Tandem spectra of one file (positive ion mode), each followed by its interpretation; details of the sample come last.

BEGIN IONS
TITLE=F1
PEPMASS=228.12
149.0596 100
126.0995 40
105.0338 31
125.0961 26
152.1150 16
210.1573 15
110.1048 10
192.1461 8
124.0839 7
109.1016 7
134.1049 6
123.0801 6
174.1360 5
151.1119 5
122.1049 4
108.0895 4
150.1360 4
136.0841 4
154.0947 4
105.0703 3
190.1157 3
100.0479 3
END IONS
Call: Not annotated. Retention time: 2.6 min.

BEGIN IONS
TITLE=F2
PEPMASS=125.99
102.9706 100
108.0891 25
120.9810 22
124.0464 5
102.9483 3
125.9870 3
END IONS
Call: Reads as inorganic or metal-containing ion. Retention time: 2.6 min.

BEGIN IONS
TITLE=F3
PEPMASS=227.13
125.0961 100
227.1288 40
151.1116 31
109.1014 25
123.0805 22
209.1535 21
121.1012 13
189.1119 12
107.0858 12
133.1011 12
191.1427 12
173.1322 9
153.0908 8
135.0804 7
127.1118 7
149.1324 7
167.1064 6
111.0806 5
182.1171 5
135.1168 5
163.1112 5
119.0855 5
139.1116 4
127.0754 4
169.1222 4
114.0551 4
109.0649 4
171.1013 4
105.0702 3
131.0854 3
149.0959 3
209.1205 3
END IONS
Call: By mass alone: 173.1322 C13H17+, 149.1324 C11H17+, 133.1011 C10H13+, 109.1014 C8H13+, 107.0858 C8H11+. Retention time: 2.6 min.

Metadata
Listed for the study as a whole: Homo sapiens, Felis catus
Acquired on: qExactive
Method: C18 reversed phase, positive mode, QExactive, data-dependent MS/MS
Extract: 70% methanol swab extract
Study: Fermentation Festival Samples GNPS
Keywords: Fermentation
